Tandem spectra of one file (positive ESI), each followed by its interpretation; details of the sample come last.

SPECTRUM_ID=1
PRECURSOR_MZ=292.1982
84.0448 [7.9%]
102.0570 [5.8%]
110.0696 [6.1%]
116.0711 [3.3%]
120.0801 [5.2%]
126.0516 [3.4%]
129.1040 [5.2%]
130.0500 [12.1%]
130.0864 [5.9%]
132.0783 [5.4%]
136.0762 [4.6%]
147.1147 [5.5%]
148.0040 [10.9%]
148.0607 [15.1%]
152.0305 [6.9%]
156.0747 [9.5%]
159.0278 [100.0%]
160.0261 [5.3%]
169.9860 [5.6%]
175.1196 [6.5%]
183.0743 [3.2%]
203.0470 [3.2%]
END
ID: Fragments with one fitting formula: 130.0864 C6H12NO2+, 84.0448 C4H6NO+. Retention 0.3 min.

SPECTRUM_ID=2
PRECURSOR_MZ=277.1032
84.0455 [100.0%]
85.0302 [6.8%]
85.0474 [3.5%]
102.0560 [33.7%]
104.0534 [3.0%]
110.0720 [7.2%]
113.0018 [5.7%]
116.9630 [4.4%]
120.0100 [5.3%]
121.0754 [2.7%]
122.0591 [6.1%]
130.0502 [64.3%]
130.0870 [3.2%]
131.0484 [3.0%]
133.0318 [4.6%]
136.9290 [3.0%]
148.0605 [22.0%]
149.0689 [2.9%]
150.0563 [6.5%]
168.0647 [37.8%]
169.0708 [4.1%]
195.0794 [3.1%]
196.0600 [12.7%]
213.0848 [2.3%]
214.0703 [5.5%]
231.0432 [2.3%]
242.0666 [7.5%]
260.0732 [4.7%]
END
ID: Composition C10H17N2O7+; not identified further. Likely class: Carboxylic acids and derivatives. A better scan would help confirm this. Retention 0.3 min.
Peak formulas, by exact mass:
122.0591 C7H8NO+
130.0502 C5H8NO3+
148.0605 C5H10NO4+
168.0647 C8H10NO3+
196.0600 C9H10NO4+
214.0703 C9H12NO5+
242.0666 C10H12NO6+

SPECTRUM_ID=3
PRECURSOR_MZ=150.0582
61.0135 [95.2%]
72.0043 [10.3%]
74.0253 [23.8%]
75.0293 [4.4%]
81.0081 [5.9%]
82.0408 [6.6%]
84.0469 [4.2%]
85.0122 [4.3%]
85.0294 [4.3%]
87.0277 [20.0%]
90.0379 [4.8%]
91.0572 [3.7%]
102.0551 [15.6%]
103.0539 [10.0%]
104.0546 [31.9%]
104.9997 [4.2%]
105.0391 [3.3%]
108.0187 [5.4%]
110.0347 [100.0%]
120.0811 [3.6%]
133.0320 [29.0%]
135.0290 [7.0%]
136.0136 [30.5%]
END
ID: Composition C5H12NO2S+; not identified further. A better scan would help confirm this. Much of the strong signal is not assigned to this ion. Retention 0.3 min.

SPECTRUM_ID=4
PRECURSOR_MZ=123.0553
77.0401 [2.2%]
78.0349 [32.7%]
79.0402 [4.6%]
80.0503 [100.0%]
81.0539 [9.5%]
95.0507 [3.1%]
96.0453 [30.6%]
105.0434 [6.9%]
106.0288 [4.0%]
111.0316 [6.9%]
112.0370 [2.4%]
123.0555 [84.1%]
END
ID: Likely Nicotinamide, NC(=O)c1cccnc1 (C6H6N2O, [M+H]+). A better scan would help confirm this. Retention 0.3 min.
Peak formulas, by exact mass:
80.0503 C5H6N+
96.0453 C5H6NO+
123.0555 C6H7N2O+ (precursor)
Structure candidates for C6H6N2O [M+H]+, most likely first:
76% Nicotinamide, NC(=O)c1cccnc1
24% something else

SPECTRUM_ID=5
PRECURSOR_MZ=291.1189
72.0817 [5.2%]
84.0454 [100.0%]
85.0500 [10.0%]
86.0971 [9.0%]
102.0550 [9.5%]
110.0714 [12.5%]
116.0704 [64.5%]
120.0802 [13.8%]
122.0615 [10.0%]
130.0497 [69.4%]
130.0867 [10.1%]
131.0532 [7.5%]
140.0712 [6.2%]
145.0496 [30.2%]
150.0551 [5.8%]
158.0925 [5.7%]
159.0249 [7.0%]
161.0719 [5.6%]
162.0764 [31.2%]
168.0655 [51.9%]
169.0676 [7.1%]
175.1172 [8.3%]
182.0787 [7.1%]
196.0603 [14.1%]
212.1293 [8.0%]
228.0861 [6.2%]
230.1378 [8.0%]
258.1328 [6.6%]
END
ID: C11H19N2O7+; most likely C11H18N2O7 as [M+H]+. No structure assigned. Likely class: Carboxylic acids and derivatives. Retention 0.4 min.
Peak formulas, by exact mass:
72.0817 C4H10N+
86.0971 C5H12N+
102.0550 C4H8NO2+
116.0704 C5H10NO2+
130.0497 C5H8NO3+
130.0867 C6H12NO2+
140.0712 C7H10NO2+
145.0496 C6H9O4+
150.0551 C8H8NO2+
162.0764 C6H12NO4+
168.0655 C8H10NO3+
196.0603 C9H10NO4+
228.0861 C10H14NO5+
Structure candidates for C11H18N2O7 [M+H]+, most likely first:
15% COC(=O)CCC(NC(=O)CCC(N)C(=O)O)C(=O)O (in silico)
6% NC(=O)CCC(NC(CCCC(=O)O)C(=O)O)C(=O)O
79% something else

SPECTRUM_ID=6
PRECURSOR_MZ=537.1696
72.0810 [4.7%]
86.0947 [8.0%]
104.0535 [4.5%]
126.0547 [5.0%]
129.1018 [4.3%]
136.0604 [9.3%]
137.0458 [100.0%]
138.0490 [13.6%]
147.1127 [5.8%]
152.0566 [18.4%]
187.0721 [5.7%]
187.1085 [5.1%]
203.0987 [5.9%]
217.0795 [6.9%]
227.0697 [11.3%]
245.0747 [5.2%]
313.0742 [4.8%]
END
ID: Tentative composition C20H25N8O10+. Retention 0.4 min.
Peak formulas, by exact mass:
72.0810 C4H10N+
126.0547 C6H8NO2+
136.0604 C4H10NO4+
137.0458 C5H5N4O+
152.0566 C5H6N5O+
187.1085 C8H15N2O3+
227.0697 C14H11O3+
313.0742 C6H13N6O9+
Structure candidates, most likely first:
26% Inosine, O=c1nc[nH]c2c1ncn2C1OC(CO)C(O)C1O as [2M+H]+
3% O=c1[nH]cnc2c1ncn2C1(N2C=Nc3c(ncn3C3OC(CO)C(O)C3O)C2O)OC(CO)C(O)C1O as [M+H]+
71% something else

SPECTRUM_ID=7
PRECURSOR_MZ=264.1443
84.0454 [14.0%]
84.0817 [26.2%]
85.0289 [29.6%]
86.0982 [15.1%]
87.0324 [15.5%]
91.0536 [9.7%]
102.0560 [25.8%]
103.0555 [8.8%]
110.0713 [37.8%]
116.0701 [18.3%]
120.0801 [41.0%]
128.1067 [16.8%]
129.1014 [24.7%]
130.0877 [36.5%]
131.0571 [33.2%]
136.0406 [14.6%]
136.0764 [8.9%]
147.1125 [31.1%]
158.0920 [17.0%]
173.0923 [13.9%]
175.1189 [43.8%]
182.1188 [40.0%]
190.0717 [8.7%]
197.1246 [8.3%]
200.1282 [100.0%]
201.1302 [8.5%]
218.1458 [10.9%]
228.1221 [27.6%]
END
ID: Tentative composition C11H22NO6+. Retention 0.4 min.

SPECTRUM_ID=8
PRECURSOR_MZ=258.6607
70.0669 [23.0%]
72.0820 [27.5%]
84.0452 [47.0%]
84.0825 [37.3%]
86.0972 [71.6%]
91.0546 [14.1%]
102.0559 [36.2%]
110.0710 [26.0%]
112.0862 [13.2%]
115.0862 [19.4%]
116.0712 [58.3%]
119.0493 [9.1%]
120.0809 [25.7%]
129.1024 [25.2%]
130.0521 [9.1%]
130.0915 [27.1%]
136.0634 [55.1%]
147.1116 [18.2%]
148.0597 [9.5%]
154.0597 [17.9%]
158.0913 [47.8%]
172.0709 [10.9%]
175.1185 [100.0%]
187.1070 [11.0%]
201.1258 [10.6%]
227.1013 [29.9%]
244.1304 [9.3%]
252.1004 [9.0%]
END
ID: No annotation. Retention 0.4 min.

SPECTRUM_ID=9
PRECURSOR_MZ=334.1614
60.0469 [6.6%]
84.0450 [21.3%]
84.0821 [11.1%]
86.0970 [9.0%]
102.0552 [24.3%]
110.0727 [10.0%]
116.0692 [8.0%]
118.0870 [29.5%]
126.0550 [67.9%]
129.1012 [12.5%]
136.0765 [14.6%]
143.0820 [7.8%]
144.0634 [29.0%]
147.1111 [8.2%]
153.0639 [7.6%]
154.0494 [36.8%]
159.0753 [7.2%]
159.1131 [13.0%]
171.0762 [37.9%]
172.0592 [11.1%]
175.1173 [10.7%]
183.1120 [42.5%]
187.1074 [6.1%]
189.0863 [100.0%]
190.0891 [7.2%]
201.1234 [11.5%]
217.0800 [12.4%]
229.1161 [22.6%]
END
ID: [M+H]+ of C13H23N3O7; a weak lead is Ser-Glu-Val, CC(C)C(NC(=O)C(CCC(=O)O)NC(=O)C(N)CO)C(=O)O or something close to it. Retention 0.4 min.
Peak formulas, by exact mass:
84.0450 C4H6NO+
86.0970 C5H12N+
102.0552 C4H8NO2+
118.0870 C5H12NO2+
126.0550 C6H8NO2+
143.0820 C6H11N2O2+
154.0494 C7H8NO3+
159.1131 C7H15N2O2+
171.0762 C7H11N2O3+
183.1120 C9H15N2O2+
187.1074 C8H15N2O3+
189.0863 C7H13N2O4+
201.1234 C9H17N2O3+
Structure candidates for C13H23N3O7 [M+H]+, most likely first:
56% Ser-Glu-Val, CC(C)C(NC(=O)C(CCC(=O)O)NC(=O)C(N)CO)C(=O)O
4% Glu-Ser-Val, CC(C)C(NC(=O)C(CO)NC(=O)C(N)CCC(=O)O)C(=O)O
40% something else

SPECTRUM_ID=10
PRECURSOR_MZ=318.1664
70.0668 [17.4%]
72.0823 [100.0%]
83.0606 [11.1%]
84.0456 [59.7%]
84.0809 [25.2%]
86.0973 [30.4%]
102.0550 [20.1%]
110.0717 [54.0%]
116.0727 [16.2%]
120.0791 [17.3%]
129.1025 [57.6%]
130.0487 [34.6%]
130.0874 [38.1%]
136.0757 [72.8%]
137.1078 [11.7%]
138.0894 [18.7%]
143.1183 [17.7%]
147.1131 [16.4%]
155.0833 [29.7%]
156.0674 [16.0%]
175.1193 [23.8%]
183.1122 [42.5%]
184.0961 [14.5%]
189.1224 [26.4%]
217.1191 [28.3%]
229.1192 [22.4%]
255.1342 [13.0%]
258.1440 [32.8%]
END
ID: C13H24N3O6+; most likely C13H23N3O6 as [M+H]+. No structure assigned. Retention 0.5 min.
Peak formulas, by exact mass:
83.0606 C4H7N2+
84.0809 C5H10N+
86.0973 C5H12N+
102.0550 C4H8NO2+
110.0717 C5H8N3+
137.1078 C8H13N2+
143.1183 C7H15N2O+
156.0674 C10H8N2+•
183.1122 C9H15N2O2+
184.0961 C9H14NO3+
189.1224 C8H17N2O3+
217.1191 C9H17N2O4+
229.1192 C10H17N2O4+
255.1342 C12H19N2O4+
258.1440 C11H20N3O4+

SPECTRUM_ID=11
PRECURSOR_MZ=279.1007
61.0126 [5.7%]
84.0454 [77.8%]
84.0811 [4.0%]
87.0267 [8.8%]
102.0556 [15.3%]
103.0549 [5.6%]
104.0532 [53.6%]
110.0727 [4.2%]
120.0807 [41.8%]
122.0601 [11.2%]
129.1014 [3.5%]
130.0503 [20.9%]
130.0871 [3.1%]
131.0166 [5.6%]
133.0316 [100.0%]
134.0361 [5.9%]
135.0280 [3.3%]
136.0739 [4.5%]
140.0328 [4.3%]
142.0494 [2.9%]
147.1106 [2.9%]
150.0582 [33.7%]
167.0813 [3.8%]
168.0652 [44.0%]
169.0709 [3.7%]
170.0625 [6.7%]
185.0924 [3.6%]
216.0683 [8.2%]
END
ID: Likely gamma-Glutamylmethionine, CSCCC(NC(=O)CCC(N)C(=O)O)C(=O)O (C10H18N2O5S, [M+H]+). Likely class: Carboxylic acids and derivatives. Retention 0.5 min.
Peak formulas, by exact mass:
87.0267 C4H7S+
102.0556 C4H8NO2+ from *CCC(N)C(=O)O
103.0549 C8H7+
104.0532 C4H10NS+
122.0601 C7H8NO+
130.0503 C5H8NO3+ from *C(=O)CCC(N)C(=O)O
131.0166 C5H7O2S+
133.0316 C5H9O2S+ from *C(CCSC)C(=O)O
150.0582 C5H12NO2S+ from *NC(CCSC)C(=O)O
168.0652 C8H10NO3+
170.0625 C8H12NOS+
216.0683 C9H14NO3S+
Structure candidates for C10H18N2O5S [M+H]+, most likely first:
78% gamma-Glutamylmethionine, CSCCC(NC(=O)CCC(N)C(=O)O)C(=O)O
22% something else

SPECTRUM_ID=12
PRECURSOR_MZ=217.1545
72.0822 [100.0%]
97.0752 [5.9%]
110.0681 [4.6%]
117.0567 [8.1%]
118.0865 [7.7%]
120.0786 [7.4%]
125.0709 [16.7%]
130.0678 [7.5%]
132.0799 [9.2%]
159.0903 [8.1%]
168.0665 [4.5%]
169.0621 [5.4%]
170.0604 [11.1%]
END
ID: C10H21N2O3+; most likely C10H20N2O3 as [M+H]+. No structure assigned. Retention 0.5 min.

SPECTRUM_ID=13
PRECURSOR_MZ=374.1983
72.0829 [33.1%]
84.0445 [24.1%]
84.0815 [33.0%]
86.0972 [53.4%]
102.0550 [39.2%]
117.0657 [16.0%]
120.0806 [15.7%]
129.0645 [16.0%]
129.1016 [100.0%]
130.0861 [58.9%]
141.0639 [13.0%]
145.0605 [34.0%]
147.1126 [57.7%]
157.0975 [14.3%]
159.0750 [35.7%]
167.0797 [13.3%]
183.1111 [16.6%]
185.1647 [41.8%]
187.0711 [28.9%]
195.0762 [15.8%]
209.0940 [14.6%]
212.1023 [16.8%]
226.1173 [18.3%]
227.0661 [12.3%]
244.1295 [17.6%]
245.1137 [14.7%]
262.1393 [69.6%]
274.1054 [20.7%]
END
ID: Fragments with one fitting formula: 157.0975 C7H13N2O2+, 145.0605 C5H9N2O3+, 130.0861 C6H12NO2+, 117.0657 C4H9N2O2+, 102.0550 C4H8NO2+, 84.0445 C4H6NO+. Retention 0.5 min.

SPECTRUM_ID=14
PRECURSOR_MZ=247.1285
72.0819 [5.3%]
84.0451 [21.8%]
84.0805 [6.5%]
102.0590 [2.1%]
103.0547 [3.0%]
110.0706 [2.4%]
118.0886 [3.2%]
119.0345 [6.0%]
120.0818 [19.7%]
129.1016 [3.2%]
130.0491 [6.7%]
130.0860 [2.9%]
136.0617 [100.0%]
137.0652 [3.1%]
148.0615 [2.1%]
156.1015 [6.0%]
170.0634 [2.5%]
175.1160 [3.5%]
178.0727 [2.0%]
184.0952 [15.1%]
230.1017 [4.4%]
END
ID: Composition C10H19N2O5+; not identified further. A better scan would help confirm this. Retention 0.5 min.

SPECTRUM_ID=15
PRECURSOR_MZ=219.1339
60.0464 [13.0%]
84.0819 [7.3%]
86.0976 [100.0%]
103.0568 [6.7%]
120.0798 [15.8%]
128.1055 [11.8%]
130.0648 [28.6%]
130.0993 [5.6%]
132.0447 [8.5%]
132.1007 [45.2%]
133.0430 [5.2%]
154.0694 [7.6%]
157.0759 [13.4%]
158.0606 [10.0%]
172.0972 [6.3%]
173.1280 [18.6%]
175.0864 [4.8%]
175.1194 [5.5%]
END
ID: Composition C9H19N2O4+; not identified further. A better scan would help confirm this. Retention 0.5 min.

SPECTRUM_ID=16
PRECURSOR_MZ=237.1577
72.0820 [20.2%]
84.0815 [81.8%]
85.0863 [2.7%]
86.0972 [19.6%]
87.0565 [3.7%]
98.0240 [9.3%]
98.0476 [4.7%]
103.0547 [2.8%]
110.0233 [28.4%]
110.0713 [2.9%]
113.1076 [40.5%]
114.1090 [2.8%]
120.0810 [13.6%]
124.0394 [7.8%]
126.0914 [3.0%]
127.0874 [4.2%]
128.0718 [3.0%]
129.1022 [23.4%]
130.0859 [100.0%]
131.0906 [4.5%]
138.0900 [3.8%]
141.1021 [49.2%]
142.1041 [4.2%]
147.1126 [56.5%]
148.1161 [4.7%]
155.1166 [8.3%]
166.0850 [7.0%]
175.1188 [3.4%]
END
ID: Fragments with one fitting formula: 141.1021 C7H13N2O+, 113.1076 C6H13N2+, 110.0233 C5H4NO2+, 84.0815 C5H10N+. Retention 0.6 min.

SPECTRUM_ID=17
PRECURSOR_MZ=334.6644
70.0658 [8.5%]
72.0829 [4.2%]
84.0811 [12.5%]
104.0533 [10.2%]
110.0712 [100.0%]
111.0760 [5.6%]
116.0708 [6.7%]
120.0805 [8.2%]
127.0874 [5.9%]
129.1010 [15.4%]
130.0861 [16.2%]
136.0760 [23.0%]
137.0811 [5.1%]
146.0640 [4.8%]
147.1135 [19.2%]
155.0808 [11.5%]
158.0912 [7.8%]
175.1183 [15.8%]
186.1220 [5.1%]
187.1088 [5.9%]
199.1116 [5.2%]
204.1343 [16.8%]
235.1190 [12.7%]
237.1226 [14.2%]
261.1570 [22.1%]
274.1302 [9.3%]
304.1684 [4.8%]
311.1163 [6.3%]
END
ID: Fragments with one fitting formula: 130.0861 C6H12NO2+, 116.0708 C5H10NO2+, 110.0712 C5H8N3+, 84.0811 C5H10N+, 70.0658 C4H8N+. Retention 0.7 min.

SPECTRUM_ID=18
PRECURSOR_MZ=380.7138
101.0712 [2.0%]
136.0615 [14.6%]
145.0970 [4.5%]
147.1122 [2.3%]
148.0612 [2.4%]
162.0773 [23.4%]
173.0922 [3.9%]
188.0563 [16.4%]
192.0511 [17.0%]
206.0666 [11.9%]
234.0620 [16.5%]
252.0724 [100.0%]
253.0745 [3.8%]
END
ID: Fragments with one fitting formula: 162.0773 C7H8N5+, 136.0615 C5H6N5+. Retention 0.7 min.

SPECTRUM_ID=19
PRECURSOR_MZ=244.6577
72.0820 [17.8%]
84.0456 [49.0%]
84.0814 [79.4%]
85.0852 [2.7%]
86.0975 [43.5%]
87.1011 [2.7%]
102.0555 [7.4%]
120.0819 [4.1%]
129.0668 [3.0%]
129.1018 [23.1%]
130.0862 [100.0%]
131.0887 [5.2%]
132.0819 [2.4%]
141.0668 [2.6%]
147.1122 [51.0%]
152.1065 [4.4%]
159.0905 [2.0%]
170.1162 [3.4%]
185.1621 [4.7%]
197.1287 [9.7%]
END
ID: Not annotated. Retention 0.7 min.

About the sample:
Organism: Mus musculus
MS platform: impact
Study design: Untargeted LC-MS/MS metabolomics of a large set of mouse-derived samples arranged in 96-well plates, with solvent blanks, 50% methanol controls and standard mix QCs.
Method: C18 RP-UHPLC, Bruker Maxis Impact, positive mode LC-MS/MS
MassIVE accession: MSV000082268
